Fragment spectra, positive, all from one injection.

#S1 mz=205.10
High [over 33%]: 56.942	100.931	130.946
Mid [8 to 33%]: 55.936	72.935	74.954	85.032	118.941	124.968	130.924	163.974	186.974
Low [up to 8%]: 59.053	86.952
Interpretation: Reads as inorganic or metal-containing ion. This scan alone may not settle the call. tR 2.3 min.

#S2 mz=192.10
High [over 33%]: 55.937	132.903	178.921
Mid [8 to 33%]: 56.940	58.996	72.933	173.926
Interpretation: Reads as inorganic or metal-containing ion. tR 2.3 min.

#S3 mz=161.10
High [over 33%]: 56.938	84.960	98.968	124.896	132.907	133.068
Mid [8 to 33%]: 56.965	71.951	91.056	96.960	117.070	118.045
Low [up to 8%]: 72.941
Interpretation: Reads as inorganic or metal-containing ion. tR 2.3 min.

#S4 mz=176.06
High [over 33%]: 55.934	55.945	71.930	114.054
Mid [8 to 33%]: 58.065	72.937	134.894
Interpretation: Reads as inorganic or metal-containing ion. This scan alone may not settle the call. tR 2.3 min.

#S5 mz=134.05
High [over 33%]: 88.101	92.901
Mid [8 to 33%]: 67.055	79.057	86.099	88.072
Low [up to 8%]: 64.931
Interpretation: Reads as inorganic or metal-containing ion. This scan alone may not settle the call. tR 2.3 min.

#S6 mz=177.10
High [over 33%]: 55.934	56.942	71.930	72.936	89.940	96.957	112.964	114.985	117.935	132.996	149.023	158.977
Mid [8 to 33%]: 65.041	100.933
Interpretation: Reads as inorganic or metal-containing ion. tR 2.3 min.

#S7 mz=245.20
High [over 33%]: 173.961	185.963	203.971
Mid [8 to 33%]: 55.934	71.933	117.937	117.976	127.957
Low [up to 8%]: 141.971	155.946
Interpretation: Reads as inorganic or metal-containing ion. tR 2.3 min.

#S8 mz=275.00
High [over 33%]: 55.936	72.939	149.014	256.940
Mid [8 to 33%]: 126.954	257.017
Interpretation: Reads as inorganic or metal-containing ion. This scan alone may not settle the call. tR 2.3 min.

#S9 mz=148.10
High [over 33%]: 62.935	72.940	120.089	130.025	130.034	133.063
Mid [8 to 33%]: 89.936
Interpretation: Reads as inorganic or metal-containing ion. This scan alone may not settle the call. tR 2.3 min.

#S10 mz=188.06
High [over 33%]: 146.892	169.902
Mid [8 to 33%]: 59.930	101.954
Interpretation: Reads as inorganic or metal-containing ion. This scan alone may not settle the call. tR 2.3 min.

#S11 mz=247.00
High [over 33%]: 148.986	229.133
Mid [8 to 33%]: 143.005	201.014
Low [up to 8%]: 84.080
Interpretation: Reads as inorganic or metal-containing ion. This scan alone may not settle the call. tR 2.3 min.

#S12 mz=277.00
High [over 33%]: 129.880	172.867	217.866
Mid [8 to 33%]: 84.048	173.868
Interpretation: Reads as inorganic or metal-containing ion. This scan alone may not settle the call. tR 2.3 min.

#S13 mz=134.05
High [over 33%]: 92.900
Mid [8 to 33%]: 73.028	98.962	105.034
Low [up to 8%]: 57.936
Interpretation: Reads as inorganic or metal-containing ion. This scan alone may not settle the call. tR 2.3 min.

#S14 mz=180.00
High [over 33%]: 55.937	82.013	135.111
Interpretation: Reads as inorganic or metal-containing ion. This scan alone may not settle the call. tR 2.3 min.

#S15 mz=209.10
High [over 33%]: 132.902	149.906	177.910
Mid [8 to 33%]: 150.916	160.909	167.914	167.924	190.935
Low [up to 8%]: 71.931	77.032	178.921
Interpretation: Reads as inorganic or metal-containing ion. tR 2.3 min.

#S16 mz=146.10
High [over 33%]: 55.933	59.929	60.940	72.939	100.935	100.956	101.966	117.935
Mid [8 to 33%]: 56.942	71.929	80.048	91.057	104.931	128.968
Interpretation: Reads as inorganic or metal-containing ion. tR 2.3 min.

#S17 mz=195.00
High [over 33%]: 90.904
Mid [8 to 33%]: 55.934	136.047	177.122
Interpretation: Reads as inorganic or metal-containing ion. This scan alone may not settle the call. tR 2.3 min.

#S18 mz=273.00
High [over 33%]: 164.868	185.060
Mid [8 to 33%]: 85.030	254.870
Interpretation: Reads as inorganic or metal-containing ion. This scan alone may not settle the call. tR 2.3 min.

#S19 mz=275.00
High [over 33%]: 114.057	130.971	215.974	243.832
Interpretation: Reads as inorganic or metal-containing ion. This scan alone may not settle the call. tR 2.3 min.

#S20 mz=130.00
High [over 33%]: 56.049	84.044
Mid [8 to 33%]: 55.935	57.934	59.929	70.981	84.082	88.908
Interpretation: Reads as inorganic or metal-containing ion. This scan alone may not settle the call. tR 2.3 min.

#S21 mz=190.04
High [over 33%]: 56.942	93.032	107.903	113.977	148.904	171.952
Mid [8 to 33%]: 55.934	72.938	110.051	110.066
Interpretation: Reads as inorganic or metal-containing ion. This scan alone may not settle the call. tR 2.3 min.

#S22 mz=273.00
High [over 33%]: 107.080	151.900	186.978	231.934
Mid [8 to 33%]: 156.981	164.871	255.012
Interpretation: Reads as inorganic or metal-containing ion. This scan alone may not settle the call. tR 2.3 min.

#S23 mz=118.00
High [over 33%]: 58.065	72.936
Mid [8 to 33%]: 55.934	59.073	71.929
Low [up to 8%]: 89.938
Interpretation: Reads as inorganic or metal-containing ion. This scan alone may not settle the call. tR 2.3 min.

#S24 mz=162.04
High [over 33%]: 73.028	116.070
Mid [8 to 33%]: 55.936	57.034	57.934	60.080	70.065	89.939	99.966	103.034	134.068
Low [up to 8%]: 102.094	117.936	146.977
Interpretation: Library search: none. No formula scored well. Small ions: 73.028 C3H5O2+, 57.034 C3H5O+. tR 2.3 min.

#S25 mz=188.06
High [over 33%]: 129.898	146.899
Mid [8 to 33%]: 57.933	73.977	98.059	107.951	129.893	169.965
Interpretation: Reads as inorganic or metal-containing ion. tR 2.3 min.

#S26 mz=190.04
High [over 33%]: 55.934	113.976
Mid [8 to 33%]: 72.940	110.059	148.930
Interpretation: Reads as inorganic or metal-containing ion. This scan alone may not settle the call. tR 2.3 min.

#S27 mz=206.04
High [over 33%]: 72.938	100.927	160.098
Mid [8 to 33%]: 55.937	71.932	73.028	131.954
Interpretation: Reads as inorganic or metal-containing ion. This scan alone may not settle the call. tR 2.3 min.

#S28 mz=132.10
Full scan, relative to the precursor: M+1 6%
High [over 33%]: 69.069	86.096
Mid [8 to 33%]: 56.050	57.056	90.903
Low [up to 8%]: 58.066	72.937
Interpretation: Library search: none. No formula scored well. Small ions: 86.096 C5H12N+, 69.069 C5H9+, 56.050 C3H6N+. Often a marker: 86.096 (leucine or isoleucine immonium); isomers are possible. tR 2.3 min.

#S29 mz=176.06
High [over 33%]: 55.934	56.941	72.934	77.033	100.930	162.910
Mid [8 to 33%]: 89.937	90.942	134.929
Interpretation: Reads as inorganic or metal-containing ion. This scan alone may not settle the call. tR 2.3 min.

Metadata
Source: Mus musculus
Mass spectrometer: ABI Sciex 5600 TripleTOF
Sample metadata: material: serum; treatment: none (chow diet); genotype: Ahr knockout (Ahr-/-); chromatography: Reversed phase; ACQUITY UPLC BEH C18 (100 x 2.1mm,1.7um)
Dataset: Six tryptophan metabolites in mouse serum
